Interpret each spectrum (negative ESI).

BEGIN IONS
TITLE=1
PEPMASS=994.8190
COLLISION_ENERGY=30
281.2486 100 C18H33O2-
282.2515 8
403.2616 5 C21H40O5P-
712.5590 3
730.5767 6 C41H81NO7P-
994.8192 40 precursor
END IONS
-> C59H113NO8P-; most likely C59H114NO8P as [M-H]-. No structure assigned. Class: Glycerophospholipids. Eluted at 1204 s.
Candidates for C59H114NO8P [M-H]-, with the chance of each: CCCCCCCCC=CCCCCCCCC(=O)OC(COC=CCCCCCCCCCCCCCCCC)COP(=O)(O)OCCNC(=O)CCCCCCCCCCCCCCCCC (27%); not listed (73%)

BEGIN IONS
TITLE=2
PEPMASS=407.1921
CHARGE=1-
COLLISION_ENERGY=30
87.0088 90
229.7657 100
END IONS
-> The ion is C18H31O10-. This scan alone may not settle the call. Some main peaks are unassigned, so the spectrum may be mixed. The spectrum may be mixed. Eluted at 1201 s.

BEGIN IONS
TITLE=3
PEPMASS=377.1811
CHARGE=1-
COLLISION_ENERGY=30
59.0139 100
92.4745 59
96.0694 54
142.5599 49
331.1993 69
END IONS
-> Best ion formula, uncertain: C17H29O9-. Some main peaks are unassigned, so the spectrum may be mixed. Eluted at 1201 s.

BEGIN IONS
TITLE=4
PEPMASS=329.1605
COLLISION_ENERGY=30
59.0139 99 C2H3O2-
86.0165 31
87.0086 71 C3H3O3-
88.8971 34
112.9510 32
143.0715 44 C7H11O3-
188.8339 33
329.1613 100 precursor
END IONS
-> The ion is C16H25O7-. This scan alone may not settle the call. The spectrum may be mixed. Eluted at 1202 s.

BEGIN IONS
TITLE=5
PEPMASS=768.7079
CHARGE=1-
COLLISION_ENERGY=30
128.0872 5
314.3073 10 C19H40NO2-
342.3150 4
365.3804 6
436.4171 8 C28H54NO2-
449.8563 4
708.6877 100 C45H90NO4-
709.6805 20
END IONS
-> C47H94NO6-; most likely C45H91NO4 as [M+CH3COO]-. No structure assigned. Class: Sphingolipids. Eluted at 1203 s.

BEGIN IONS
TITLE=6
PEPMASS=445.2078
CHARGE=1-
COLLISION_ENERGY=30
59.0139 100 C2H3O2-
62.1714 31
390.6083 35
413.6855 30
END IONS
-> Best ion formula, uncertain: C21H33O10-. This scan alone may not settle the call. The spectrum may be mixed. Eluted at 1203 s.

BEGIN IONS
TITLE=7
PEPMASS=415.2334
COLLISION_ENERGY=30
59.0138 100 C2H3O2-
110.0070 20
END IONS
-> The ion is C21H35O8-. This scan alone may not settle the call. The spectrum may be mixed. Eluted at 1201 s.

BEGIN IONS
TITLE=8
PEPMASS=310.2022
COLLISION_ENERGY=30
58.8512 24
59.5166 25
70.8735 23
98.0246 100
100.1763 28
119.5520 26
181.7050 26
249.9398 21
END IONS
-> The ion is C17H28NO4-. This scan alone may not settle the call. Some main peaks are unassigned, so the spectrum may be mixed. Eluted at 1201 s.

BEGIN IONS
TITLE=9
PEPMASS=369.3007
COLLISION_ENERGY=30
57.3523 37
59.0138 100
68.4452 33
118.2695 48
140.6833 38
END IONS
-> The ion is C22H41O4-. This scan alone may not settle the call. The spectrum may be mixed. Eluted at 1203 s.

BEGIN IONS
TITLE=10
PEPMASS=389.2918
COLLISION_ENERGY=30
59.0138 100 C2H3O2-
END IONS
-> The ion is C21H41O6-. This scan alone may not settle the call. The spectrum may be mixed. Eluted at 1203 s.

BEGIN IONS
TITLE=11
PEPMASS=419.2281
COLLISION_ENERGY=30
59.0139 100 C2H3O2-
61.5862 21
67.1379 21
112.7387 23
113.0611 23 C6H9O2-
264.1097 24
END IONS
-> Best ion formula, uncertain: C20H35O9-. The spectrum may be mixed. Eluted at 1201 s.

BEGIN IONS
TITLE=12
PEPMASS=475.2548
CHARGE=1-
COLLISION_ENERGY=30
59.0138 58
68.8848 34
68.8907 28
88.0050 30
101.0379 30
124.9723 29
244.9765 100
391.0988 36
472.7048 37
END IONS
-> Best ion formula, uncertain: C23H39O10-. This ion alone may not settle the call. Some main peaks are unassigned, so the spectrum may be mixed. The spectrum may be mixed. Eluted at 1203 s.

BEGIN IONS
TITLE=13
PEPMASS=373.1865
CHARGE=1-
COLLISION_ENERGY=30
59.0139 100 C2H3O2-
60.1210 24
61.9885 70
END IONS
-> Best ion formula, uncertain: C18H29O8-. This scan alone may not settle the call. Eluted at 1204 s.

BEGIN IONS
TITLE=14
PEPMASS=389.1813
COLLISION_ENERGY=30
59.0138 100 C2H3O2-
END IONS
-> Best ion formula, uncertain: C18H29O9-. The spectrum may be mixed. Eluted at 1201 s.

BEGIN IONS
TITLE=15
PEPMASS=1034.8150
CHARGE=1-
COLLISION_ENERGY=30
216.0007 8
283.2652 33 C18H35O2-
286.3411 9
305.2484 100 C20H33O2-
306.2531 9
991.4841 8
1034.8125 34 precursor
END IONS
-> C61H113NO9P-; most likely C61H114NO9P as [M-H]-. No structure assigned. Class: Glycerophospholipids. Eluted at 1202 s.
Candidates for C61H114NO9P [M-H]-, with the chance of each: CCC=CCC=CCC=CCCCCCCCCCC(=O)OC(COC(=O)CCCCCCCCCCCCCCCCC)COP(=O)(O)OCCNC(=O)CCCCCCCCCCCCCCCCC (30%); CCCCCC=CCC=CCC=CCCCCCCC(=O)OCC(COP(=O)(O)OCCNC(=O)CCCCCCCCCCCCCCCCC)OC(=O)CCCCCCCCCCCCCCCCC (14%); CCCCCC=CCC=CCC=CCCCCCCC(=O)OCC(COP(=O)(O)OCCNC(=O)CCCCCCCCCCCCCCC)OC(=O)CCCCCCCCCCCCCCCCCCC (5%); not listed (51%)

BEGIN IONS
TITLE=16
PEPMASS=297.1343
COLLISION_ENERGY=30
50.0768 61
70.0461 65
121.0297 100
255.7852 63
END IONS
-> Best ion formula, uncertain: C15H21O6-. This scan alone may not settle the call. The spectrum may be mixed. Eluted at 1201 s.

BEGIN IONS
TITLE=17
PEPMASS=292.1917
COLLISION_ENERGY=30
59.0139 36 C2H3O2-
61.9885 100
95.9789 15
193.1600 48 C13H21O-
212.1722 19
248.2022 42 C16H26NO-
249.1856 21 C16H25O2-
END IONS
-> Best ion formula, uncertain: C17H26NO3-. This ion alone may not settle the call. The spectrum may be mixed. Eluted at 1201 s.

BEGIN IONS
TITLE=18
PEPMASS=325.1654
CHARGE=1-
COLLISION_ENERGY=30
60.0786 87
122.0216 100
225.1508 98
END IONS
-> Best ion formula, uncertain: C17H25O6-. This ion alone may not settle the call. The spectrum may be mixed. Eluted at 1201 s.

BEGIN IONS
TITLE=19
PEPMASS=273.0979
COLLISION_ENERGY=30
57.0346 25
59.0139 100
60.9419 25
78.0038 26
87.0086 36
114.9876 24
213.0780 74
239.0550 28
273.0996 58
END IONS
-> Mass differences fit C2H4O2 to 213.0780. Formula: undetermined. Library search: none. The spectrum may be mixed. Eluted at 1202 s.

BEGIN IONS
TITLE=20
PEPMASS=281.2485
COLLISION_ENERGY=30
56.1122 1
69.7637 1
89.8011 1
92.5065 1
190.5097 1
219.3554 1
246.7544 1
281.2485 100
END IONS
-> Best ion formula, uncertain: C18H33O2-. Possibly formed in the source. Eluted at 1203 s.

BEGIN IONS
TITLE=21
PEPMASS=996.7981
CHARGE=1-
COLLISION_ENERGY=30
267.2329 11 C17H31O2-
269.2484 16 C17H33O2-
281.2082 3
281.2487 100 C18H33O2-
282.2522 34
283.2599 8
295.2654 4
403.2628 2
404.2682 2
731.5805 2
732.5676 4
END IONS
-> C58H111NO9P-; most likely C58H112NO9P as [M-H]-. No structure assigned. Class: Glycerophospholipids. Eluted at 1203 s.
Candidates for C58H112NO9P [M-H]-, with the chance of each: CCCCCCC=CCCCCCCCCCC(=O)OCC(COP(=O)(O)OCCNC(=O)CCCCCCCCCCCCCCCCC)OC(=O)CCCCCCCCCCCCCCCC (22%); CCCCCCCCC=CCCCCCCCC(=O)OC(COC(=O)CCCCCCCCCCCCCCCC)COP(=O)(O)OCCNC(=O)CCCCCCCCCCCCCCCCC (17%); not listed (61%)

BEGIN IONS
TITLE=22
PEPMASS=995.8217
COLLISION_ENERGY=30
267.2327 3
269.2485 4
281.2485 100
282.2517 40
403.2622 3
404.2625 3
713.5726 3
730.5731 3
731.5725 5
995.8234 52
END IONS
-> [M-H]- of C59H114NO8P; a weak lead is CCCCCCC=CCCCCCCCCCC(=O)OC(COC=CCCCCCCCCCCCCCCCCCCCCCCCCCC)COP(=O)(O)OCCNC(=O)CCCCCCC or something close to it. Class: Glycerophospholipids. What was isolated is the M+1 isotope of that ion. Eluted at 1204 s.

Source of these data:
MS platform: Thermo Orbitrap ID-X Tribrid
This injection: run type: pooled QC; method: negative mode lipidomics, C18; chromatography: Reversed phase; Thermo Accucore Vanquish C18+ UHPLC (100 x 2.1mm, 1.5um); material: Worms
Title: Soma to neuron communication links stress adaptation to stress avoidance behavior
